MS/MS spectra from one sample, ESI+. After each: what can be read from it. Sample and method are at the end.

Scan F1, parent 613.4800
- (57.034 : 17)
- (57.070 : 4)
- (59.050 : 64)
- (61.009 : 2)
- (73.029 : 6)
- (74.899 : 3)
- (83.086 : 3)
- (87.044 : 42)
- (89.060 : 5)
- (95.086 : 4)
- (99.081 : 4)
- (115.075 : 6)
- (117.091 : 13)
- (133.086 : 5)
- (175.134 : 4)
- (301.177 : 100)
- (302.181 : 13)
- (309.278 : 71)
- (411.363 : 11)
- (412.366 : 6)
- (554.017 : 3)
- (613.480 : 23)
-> Fragments with one fitting formula: 87.044 C4H7O2+, 73.029 C3H5O2+, 59.050 C3H7O+, 57.034 C3H5O+. Elutes at 404 s.

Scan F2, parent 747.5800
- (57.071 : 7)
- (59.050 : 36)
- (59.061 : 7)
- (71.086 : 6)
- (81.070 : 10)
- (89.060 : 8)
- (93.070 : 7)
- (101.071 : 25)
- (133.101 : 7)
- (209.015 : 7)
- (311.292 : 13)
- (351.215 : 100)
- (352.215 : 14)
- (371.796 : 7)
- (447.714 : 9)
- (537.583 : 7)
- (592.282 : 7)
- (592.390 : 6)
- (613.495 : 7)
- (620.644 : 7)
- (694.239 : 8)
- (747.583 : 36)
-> Fragments with one fitting formula: 133.101 C10H13+, 101.071 C4H9N2O+, 93.070 C7H9+, 89.060 C4H9O2+, 81.070 C6H9+, 71.086 C5H11+, 59.061 C2H7N2+, 59.050 C3H7O+, 57.071 C4H9+. Elutes at 404 s.

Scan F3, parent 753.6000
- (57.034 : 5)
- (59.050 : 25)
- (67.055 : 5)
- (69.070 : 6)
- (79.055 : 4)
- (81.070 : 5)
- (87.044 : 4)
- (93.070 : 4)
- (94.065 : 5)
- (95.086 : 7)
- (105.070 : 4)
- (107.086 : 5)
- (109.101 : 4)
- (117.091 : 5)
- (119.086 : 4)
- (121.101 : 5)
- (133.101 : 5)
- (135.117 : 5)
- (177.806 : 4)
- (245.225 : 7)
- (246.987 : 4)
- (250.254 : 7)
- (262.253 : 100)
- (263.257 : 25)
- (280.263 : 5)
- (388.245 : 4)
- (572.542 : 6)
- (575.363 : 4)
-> Tentatively the lipid HexCer 37:4;O2 (C43H77NO8, [M+NH4]+). Elutes at 408 s.
Peak assignments: 572.542: C38H70NO2+; 280.263: C18H34NO+; 262.253: C18H32N+; 250.254: C17H32N+; 135.117: C10H15+; 133.101: C10H13+; 121.101: C9H13+; 117.091: C6H13O2+; 109.101: C8H13+; 107.086: C8H11+; 95.086: C7H11+; 94.065: C6H8N+; 93.070: C7H9+; 81.070: C6H9+; 79.055: C6H7+; 69.070: C5H9+; 67.055: C5H7+; 59.050: C3H7O+; 57.034: C3H5O+

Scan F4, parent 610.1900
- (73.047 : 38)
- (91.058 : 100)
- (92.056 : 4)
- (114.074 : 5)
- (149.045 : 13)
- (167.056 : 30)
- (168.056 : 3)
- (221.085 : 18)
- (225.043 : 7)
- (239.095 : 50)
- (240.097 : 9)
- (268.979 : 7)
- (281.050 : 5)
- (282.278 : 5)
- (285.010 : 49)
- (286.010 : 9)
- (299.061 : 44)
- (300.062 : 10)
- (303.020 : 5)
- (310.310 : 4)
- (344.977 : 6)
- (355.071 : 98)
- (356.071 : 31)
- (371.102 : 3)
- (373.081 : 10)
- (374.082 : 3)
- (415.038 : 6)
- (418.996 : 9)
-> Likely siloxane background ion. Elutes at 419 s.

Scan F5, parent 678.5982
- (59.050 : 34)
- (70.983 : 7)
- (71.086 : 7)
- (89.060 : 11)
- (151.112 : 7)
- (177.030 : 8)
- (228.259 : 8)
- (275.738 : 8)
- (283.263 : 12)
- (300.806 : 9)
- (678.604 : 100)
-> Fragments with one fitting formula: 89.060 C4H9O2+, 71.086 C5H11+, 59.050 C3H7O+. Elutes at 421 s.

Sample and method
Sample origin: Homo sapiens
MS platform: Q Exactive
Method: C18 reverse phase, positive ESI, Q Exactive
Time: day 7
Extract: ethanol-water (9:1)
Material: feces
MassIVE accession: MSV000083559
